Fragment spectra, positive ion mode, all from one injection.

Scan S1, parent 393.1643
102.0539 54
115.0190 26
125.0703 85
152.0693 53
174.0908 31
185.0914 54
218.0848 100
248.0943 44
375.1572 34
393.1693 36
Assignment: Precursor loses H2O to 375.1572. Low-mass fragments fit 102.0539 C4H8NO2+. Tentative formulas, best first: C16H29N2O7S+ (100% of fragment height). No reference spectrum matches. It comes off at 3.7 min.

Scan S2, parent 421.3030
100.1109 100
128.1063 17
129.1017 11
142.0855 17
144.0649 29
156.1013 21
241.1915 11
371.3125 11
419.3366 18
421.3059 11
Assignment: Low-mass fragments fit 100.1109 C6H14N+. Tentative formulas, best first: C24H41N2O4+ (74% of fragment height). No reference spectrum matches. It comes off at 6.4 min.

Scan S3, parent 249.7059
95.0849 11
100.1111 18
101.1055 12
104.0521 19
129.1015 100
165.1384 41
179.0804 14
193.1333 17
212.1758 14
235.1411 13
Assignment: No formula scored well. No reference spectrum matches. It comes off at 5.8 min.

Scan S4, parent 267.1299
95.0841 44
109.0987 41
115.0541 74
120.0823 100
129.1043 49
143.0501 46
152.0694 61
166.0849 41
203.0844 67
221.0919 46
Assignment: No formula scored well. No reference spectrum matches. It comes off at 7.2 min.

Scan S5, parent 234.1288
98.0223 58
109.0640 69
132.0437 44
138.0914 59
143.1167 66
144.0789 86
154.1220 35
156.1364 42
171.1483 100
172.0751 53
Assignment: No formula scored well. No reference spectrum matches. It comes off at 2.3 min.

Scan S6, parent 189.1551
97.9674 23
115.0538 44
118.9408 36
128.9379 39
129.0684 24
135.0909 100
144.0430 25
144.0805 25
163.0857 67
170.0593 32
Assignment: No formula scored well. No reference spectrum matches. It comes off at 2.7 min.

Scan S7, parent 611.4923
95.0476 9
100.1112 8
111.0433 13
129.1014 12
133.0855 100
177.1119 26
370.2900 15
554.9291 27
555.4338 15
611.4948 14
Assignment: Precursor loses C4H8 to 555.4338. Low-mass fragments fit 100.1112 C6H14N+. No formula scored well. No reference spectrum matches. It comes off at 5.8 min.

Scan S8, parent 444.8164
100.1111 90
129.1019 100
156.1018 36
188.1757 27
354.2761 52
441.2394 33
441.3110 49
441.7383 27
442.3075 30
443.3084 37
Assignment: Low-mass fragments fit 100.1111 C6H14N+. No formula scored well. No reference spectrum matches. It comes off at 6.5 min.

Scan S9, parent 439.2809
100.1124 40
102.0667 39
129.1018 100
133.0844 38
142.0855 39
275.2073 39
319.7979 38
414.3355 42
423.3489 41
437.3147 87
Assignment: Low-mass fragments fit 100.1124 C6H14N+. No formula scored well. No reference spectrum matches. It comes off at 7.3 min.

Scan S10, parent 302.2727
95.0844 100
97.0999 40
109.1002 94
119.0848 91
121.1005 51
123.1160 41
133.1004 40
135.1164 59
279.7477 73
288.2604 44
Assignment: Low-mass fragments fit 97.0999 C7H13+. No formula scored well. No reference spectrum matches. It comes off at 7.4 min.

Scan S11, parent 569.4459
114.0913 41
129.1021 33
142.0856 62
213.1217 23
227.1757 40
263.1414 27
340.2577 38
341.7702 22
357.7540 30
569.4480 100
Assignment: No formula scored well. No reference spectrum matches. It comes off at 5.2 min.

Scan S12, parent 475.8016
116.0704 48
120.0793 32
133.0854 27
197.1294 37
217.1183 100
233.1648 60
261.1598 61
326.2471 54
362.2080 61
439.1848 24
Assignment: Low-mass fragments fit 116.0704 C5H10NO2+. No formula scored well. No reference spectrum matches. It comes off at 4.7 min.

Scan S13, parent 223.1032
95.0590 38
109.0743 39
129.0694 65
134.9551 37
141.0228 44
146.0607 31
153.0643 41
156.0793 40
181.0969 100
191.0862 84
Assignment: No formula scored well. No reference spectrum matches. It comes off at 4.3 min.

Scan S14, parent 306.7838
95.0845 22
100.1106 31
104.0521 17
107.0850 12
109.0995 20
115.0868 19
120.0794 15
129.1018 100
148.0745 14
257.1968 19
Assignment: Low-mass fragments fit 100.1106 C6H14N+. No formula scored well. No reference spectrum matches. It comes off at 6.1 min.

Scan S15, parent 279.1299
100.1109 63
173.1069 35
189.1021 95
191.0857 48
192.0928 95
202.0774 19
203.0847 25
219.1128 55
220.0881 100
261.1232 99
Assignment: Reads as calcium adduct ion (CaC11H27O3S+). (p = 0.52). It comes off at 1.9 min.

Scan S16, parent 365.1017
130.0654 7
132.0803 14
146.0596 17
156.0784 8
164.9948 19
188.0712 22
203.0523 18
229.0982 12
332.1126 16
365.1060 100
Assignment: Precursor loses C6H10O5 to 203.0523. No formula scored well. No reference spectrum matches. It comes off at 1.7 min.

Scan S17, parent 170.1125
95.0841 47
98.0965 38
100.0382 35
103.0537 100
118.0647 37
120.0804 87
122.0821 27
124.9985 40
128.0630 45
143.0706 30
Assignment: No formula scored well. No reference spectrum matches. It comes off at 4.7 min.

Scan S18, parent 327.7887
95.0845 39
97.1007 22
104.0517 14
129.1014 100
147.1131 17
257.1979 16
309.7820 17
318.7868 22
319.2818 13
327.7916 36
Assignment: Low-mass fragments fit 97.1007 C7H13+. No formula scored well. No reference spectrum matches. It comes off at 7.0 min.

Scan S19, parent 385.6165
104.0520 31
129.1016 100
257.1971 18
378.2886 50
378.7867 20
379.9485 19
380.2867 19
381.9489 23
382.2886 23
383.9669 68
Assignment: No formula scored well. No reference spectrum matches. It comes off at 6.6 min.

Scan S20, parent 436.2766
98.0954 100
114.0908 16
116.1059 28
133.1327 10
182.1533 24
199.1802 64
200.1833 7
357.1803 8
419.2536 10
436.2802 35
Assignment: Precursor loses NH3 to 419.2536. Tentative formulas, best first: C23H38N3O5+ (79% of fragment height). The first would be C23H37N3O5 as [M+H]+. Assuming C23H38N3O5+: assigned ions: 419.2536 C23H35N2O5+, 199.1802 C11H23N2O+, 182.1533 C11H20NO+, 133.1327 C6H17N2O+, 116.1059 C6H14NO+, 114.0908 C6H12NO+, 98.0954 C6H12N+. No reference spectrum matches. It comes off at 4.3 min.

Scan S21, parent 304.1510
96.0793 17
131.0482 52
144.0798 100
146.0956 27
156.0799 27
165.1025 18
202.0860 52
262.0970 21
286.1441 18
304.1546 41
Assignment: Best ion formula, uncertain: C17H22NO4+. (p = 0.64). It comes off at 4.3 min.
Peaks: 304.1546 C17H22NO4+ (precursor); 286.1441 C17H20NO3+ (loss of H2O); 202.0860 C12H12NO2+ (loss of C5H10O2); 156.0799 C11H10N+ (loss of C6H12O4); 146.0956 C10H12N+ (loss of C7H10O4); 144.0798 C10H10N+ (loss of C7H12O4); 131.0482 C9H7O+ (loss of C8H15NO3); 96.0793 C6H10N+

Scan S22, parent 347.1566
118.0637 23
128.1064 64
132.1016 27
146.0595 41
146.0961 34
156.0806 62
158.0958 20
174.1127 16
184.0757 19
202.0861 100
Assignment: Tentative formulas, best first: C18H23N2O5+ (100% of fragment height). The first would be C18H22N2O5 as [M+H]+. Assuming C18H23N2O5+: peaks explained: 202.0861 C12H12NO2+, 184.0757 C12H10NO+, 174.1127 C8H16NO3+, 158.0958 C11H12N+, 156.0806 C11H10N+, 146.0961 C10H12N+, 146.0595 C9H8NO+, 132.1016 C6H14NO2+, 128.1064 C7H14NO+, 118.0637 C8H8N+. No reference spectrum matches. It comes off at 4.1 min.

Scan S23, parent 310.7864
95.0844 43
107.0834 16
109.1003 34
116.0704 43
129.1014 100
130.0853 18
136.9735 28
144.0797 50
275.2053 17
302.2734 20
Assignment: No formula scored well. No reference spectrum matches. It comes off at 7.4 min.

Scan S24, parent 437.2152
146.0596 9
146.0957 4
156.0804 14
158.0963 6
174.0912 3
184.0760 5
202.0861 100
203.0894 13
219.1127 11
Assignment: Best ion formula, uncertain: C24H29N4O4+. (p = 0.51). It comes off at 2.7 min.
Peaks: 219.1127 C12H15N2O2+; 202.0861 C12H12NO2+; 184.0760 C12H10NO+; 158.0963 C11H12N+; 156.0804 C11H10N+; 146.0596 C9H8NO+

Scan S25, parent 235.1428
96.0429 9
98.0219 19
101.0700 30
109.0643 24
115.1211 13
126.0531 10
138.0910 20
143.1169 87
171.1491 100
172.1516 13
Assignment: Low-mass fragments fit 115.1211 C6H15N2+, 101.0700 C4H9N2O+. Tentative formulas, best first: C13H19N2O2+ (78% of fragment height). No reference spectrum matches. It comes off at 2.1 min.

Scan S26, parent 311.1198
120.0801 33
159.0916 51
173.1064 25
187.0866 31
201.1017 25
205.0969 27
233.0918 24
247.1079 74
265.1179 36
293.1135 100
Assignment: Best ion formula, uncertain: C14H19N2O6+. (p = 0.59). It comes off at 4.4 min.
Peaks: 293.1135 C14H17N2O5+ (loss of H2O); 265.1179 C13H17N2O4+ (loss of CH2O2); 247.1079 C13H15N2O3+ (loss of CH2O2 + H2O); 233.0918 C12H13N2O3+ (loss of C2H6O3); 205.0969 C11H13N2O2+ (loss of C3H6O4); 201.1017 C12H13N2O+ (loss of C2H6O5); 187.0866 C11H11N2O+ (loss of C3H8O5); 173.1064 C11H13N2+ (loss of C3H6O6); 159.0916 C10H11N2+ (loss of C4H8O6); 120.0801 C8H10N+ (loss of C6H9NO6)

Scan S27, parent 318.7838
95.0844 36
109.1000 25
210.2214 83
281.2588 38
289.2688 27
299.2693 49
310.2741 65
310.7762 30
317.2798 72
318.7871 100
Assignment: No formula scored well. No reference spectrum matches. It comes off at 7.5 min.

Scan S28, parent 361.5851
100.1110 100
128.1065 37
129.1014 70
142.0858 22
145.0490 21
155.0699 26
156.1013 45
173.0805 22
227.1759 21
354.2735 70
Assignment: Low-mass fragments fit 100.1110 C6H14N+. No formula scored well. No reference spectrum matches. It comes off at 6.2 min.

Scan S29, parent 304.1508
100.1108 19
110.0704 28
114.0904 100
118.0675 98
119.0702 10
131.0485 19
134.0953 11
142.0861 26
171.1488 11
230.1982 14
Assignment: Low-mass fragments fit 100.1108 C6H14N+. No formula scored well. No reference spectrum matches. It comes off at 4.7 min.

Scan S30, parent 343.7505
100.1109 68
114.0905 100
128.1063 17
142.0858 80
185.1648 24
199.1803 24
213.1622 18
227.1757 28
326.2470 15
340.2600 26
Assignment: Low-mass fragments fit 100.1109 C6H14N+. No formula scored well. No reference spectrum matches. It comes off at 5.2 min.

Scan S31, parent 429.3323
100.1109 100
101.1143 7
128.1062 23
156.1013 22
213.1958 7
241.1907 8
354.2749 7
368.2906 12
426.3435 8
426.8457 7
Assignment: Low-mass fragments fit 100.1109 C6H14N+. Tentative formulas, best first: C23H45N2O5+ (80% of fragment height). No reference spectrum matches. It comes off at 6.7 min.

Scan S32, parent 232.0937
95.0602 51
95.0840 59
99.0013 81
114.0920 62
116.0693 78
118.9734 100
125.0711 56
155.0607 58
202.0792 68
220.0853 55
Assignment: Best ion formula, uncertain: C11H15NNaO3+. Another ion of the same compound would help confirm this. It comes off at 1.8 min.

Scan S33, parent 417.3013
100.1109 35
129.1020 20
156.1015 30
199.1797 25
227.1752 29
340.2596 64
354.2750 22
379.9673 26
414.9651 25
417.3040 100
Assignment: Low-mass fragments fit 100.1109 C6H14N+. No formula scored well. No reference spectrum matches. It comes off at 6.7 min.

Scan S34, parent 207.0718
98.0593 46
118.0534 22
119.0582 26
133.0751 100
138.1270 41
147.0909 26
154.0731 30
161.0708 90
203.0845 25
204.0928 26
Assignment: No formula scored well. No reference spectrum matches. It comes off at 2.0 min.

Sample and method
Sample origin: Photorhabdus or Xenorhabdus
Instrument: impact
Preparation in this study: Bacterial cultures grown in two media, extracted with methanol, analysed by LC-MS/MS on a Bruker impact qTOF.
Method: Bruker impact qTOF LC-MS/MS
Extract: methanol
Material: bacterial culture extract
Project: PhotoXeno Thai screen
Tags: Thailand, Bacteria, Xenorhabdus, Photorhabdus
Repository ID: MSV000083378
